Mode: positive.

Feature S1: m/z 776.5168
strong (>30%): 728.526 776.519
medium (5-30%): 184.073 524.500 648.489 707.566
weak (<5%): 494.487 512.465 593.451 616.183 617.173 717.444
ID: Tentative composition C44H75NO8P+. A better scan would help confirm this. Retention time: 320 s.

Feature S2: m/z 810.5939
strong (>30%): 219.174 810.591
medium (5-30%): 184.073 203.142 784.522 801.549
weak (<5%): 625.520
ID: Tentative composition C46H85NO8P+. A better scan would help confirm this. Retention time: 338 s.
Fragment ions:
- 184.073 C5H15NO4P+
- 203.142 C14H19O+
- 219.174 C15H23O+

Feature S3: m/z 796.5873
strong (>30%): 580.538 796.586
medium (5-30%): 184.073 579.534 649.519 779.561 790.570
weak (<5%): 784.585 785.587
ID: Tentative composition C45H83NO8P+. Retention time: 387 s.
Fragment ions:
- 184.073 C5H15NO4P+
- 579.534 C37H71O4+
- 779.561 C45H80O8P+ loss of NH3
- 796.586 precursor

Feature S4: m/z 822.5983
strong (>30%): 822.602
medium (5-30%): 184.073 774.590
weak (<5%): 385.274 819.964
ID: Tentative composition C47H85NO8P+. A better scan would help confirm this. Retention time: 405 s.
Fragment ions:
- 184.073 C5H15NO4P+
- 822.602 precursor

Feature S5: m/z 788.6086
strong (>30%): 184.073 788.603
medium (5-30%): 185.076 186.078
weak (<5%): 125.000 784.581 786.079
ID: Ion formula C44H85NO8P+; adduct and structure open. The selected precursor is its M+2 isotope peak. Retention time: 419 s.

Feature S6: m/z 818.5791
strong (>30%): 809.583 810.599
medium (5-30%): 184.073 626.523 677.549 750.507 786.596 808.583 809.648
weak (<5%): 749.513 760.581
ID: Tentative composition C46H86KNO6P+. This ion alone may not settle the call. Much of the strong signal is not assigned to this ion. Retention time: 420 s.

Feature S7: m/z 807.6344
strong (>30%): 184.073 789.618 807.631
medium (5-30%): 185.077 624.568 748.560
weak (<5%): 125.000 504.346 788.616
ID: Tentatively the lipid SM 42:5;O2 (C47H87N2O6P, [M+H]+). Retention time: 445 s.

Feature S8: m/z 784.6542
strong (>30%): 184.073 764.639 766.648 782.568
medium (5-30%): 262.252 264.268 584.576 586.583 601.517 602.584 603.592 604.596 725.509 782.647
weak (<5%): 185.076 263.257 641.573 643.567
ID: Neutral losses: H2O to 766.648, C6H12O6 to 604.596. Retention time: 450 s.

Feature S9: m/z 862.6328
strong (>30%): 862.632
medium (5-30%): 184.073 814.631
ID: Tentative composition C50H89NO8P+. Retention time: 451 s.

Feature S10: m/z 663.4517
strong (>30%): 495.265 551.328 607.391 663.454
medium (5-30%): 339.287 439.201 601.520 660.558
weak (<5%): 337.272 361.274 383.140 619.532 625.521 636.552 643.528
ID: Likely Tris(2,4-di-tert-butylphenyl)phosphate, CC(C)(C)c1ccc(OP(=O)(Oc2ccc(C(C)(C)C)cc2C(C)(C)C)Oc2ccc(C(C)(C)C)cc2C(C)(C)C)c(C(C)(C)C)c1 (C42H63O4P, [M+H]+). Retention time: 462 s.
Structure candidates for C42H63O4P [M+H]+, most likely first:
- 76% Tris(2,4-di-tert-butylphenyl)phosphate, CC(C)(C)c1ccc(OP(=O)(Oc2ccc(C(C)(C)C)cc2C(C)(C)C)Oc2ccc(C(C)(C)C)cc2C(C)(C)C)c(C(C)(C)C)c1
- 4% tris(3,5-ditert-butylphenyl) phosphate, CC(C)(C)c1cc(OP(=O)(Oc2cc(C(C)(C)C)cc(C(C)(C)C)c2)Oc2cc(C(C)(C)C)cc(C(C)(C)C)c2)cc(C(C)(C)C)c1
- 20% none of these
Fragment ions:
- 383.140 C22H24O4P+
- 439.201 C26H32O4P+
- 495.265 C30H40O4P+
- 551.328 C34H48O4P+
- 607.391 C38H56O4P+ loss of C4H8
- 663.454 precursor

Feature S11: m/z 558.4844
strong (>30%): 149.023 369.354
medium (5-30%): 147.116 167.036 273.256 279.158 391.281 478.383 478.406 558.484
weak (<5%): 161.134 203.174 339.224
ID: Tentative composition C36H64NO3+. A better scan would help confirm this. Retention time: 482 s.
Fragment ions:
- 149.023 C8H5O3+
- 273.256 C20H33+
- 369.354 C27H45+
- 478.406 C33H52NO+ loss of C3H12O2
- 558.484 precursor

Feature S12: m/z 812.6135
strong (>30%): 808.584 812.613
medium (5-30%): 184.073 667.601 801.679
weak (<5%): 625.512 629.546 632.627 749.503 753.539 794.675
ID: Tentative composition C44H88NNaO8P+. Retention time: 483 s.

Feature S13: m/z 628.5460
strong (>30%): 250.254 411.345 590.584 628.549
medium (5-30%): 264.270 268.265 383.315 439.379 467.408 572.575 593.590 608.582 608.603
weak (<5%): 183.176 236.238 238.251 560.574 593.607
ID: Tentative composition C37H74NO6+. A better scan would help confirm this. Retention time: 497 s.
Fragment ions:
- 250.254 C17H32N+
- 264.270 C18H34N+
- 268.265 C17H34NO+
- 383.315 C23H43O4+
- 411.345 C25H47O4+
- 439.379 C27H51O4+
- 467.408 C29H55O4+
- 628.549 precursor

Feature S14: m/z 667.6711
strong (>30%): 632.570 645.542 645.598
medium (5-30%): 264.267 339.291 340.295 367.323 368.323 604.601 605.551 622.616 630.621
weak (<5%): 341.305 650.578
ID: Tentative composition C42H87N2O3+. Much of the strong signal is not assigned to this ion. Retention time: 513 s.

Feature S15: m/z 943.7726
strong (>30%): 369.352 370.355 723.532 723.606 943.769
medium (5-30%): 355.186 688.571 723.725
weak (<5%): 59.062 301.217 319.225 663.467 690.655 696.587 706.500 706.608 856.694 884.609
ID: Tentative composition C60H104NaO6+. Retention time: 527 s.
Fragment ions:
- 301.217 C20H29O2+
- 355.186 C20H28NaO4+
- 723.606 C49H80NaO2+
- 723.725 C47H95O4+
- 943.769 precursor

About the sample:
Source: Mus musculus
Material: plasma
Treatment: maternal control diet, no BPA
Time: 10 months
Dataset: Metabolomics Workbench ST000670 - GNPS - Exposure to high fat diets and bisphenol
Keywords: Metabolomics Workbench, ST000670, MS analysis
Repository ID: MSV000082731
